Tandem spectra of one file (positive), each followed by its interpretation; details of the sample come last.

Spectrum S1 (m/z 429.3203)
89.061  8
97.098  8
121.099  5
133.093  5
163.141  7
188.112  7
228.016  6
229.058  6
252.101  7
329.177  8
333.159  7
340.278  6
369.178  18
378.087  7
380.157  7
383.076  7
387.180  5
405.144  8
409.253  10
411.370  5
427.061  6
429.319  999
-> Composition C24H45O6+; not identified further. A better scan would help confirm this. Observed at 286 s.

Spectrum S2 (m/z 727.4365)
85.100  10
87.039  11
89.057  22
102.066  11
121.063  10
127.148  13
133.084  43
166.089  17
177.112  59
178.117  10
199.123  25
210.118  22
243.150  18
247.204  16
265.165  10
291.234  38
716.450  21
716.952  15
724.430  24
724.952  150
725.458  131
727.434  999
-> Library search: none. Formula: undetermined. Fragments with one fitting formula: 127.148 C9H19+, 85.100 C6H13+. Observed at 277 s.

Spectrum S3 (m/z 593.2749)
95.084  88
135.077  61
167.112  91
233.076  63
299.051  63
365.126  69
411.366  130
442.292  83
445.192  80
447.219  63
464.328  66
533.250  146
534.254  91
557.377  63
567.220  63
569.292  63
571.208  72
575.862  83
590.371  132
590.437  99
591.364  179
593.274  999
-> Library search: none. Formula: undetermined. Neutral losses: C2H4O2 to 533.250, C6H10O4 to 447.219. Observed at 322 s.

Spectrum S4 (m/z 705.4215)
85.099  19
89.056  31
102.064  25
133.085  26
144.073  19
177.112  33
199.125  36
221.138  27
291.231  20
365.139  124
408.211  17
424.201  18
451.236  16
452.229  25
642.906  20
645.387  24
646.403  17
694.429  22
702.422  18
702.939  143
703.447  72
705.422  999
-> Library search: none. Formula: undetermined. Fragments with one fitting formula: 102.064 C3H8N3O+. Observed at 279 s.

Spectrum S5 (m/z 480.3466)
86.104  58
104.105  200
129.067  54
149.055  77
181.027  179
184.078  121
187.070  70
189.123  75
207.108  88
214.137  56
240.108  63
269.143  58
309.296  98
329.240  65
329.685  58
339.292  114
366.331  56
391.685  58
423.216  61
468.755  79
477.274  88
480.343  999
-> Tentative composition C24H51NO6P+. A better scan would help confirm this. Observed at 271 s.

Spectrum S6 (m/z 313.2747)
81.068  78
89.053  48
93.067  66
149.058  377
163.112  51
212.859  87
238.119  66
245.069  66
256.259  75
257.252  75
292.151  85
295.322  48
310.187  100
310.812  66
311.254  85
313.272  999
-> Tentative composition C19H37O3+. The call may need more than this one scan. Observed at 310 s.

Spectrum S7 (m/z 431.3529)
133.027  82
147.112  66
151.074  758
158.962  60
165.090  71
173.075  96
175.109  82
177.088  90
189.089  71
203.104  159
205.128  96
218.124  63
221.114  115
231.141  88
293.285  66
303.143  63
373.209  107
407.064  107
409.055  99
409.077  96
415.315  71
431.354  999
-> Main product ions: 293.285 C20H37O+, 203.104 C13H15O2+, 189.089 C12H13O2+, 165.090 C10H13O2+, 151.074 C9H11O2+, 133.027 C8H5O2+. Tentative composition C28H47O3+. Observed at 253 s.

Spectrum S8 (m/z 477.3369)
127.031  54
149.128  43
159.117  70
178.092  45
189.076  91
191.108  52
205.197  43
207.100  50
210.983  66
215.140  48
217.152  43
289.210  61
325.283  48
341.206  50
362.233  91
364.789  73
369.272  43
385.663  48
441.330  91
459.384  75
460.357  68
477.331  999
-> Tentative composition C30H46NaO3+. This ion alone may not settle the call. Observed at 318 s.

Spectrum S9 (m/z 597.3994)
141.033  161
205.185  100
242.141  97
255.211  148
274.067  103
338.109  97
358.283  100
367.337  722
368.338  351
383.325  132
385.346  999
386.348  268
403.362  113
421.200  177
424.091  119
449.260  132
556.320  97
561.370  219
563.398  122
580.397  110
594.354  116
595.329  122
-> Tentative composition C33H57O9+. Observed at 247 s.

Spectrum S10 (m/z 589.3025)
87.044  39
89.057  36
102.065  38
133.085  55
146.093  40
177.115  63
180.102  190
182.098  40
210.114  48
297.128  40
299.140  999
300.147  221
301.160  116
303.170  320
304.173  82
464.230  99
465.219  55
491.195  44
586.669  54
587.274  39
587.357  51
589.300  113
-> Likely formula C33H40N4O6 ([M+H]+, ion C33H41N4O6+). Likely class: Tetrapyrroles and derivatives. A better scan would help confirm this. Observed at 272 s.

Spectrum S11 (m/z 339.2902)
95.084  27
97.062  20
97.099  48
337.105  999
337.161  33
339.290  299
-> Composition C21H39O3+; not identified further. This ion alone may not settle the call. Much of the strong signal is not assigned to this ion. Observed at 315 s.

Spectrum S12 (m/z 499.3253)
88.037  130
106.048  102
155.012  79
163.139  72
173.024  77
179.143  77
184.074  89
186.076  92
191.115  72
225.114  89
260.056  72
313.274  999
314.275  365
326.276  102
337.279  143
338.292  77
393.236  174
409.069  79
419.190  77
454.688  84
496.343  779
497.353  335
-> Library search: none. Formula: undetermined. Observed at 268 s.

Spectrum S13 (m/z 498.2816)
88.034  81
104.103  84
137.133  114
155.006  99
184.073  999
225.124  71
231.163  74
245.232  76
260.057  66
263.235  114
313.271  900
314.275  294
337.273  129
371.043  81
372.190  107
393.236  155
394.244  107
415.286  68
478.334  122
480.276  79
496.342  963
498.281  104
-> Fragment formulas: 313.271 C19H37O3+, 184.073 C5H15NO4P+. Tentatively the lipid LPS 16:0 (C22H44NO9P, [M+H]+). Observed at 267 s.

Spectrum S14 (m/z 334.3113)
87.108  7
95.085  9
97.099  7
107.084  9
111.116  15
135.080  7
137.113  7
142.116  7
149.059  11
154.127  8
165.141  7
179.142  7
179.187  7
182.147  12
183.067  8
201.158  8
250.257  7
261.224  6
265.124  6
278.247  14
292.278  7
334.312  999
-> Tentative composition C22H40NO+. A better scan would help confirm this. Observed at 331 s.

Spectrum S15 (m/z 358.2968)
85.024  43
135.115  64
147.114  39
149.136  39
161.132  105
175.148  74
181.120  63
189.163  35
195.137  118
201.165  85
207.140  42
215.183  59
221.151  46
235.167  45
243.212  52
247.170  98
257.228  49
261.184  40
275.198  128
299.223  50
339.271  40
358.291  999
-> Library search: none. Formula candidates: C20H40NO4+, score 0.24. Neutral losses: C3H9N to 299.223. Observed at 247 s.

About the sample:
Source: Homo sapiens
MS platform: maXis
Sample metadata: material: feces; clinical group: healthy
Study: DrugMetabolism
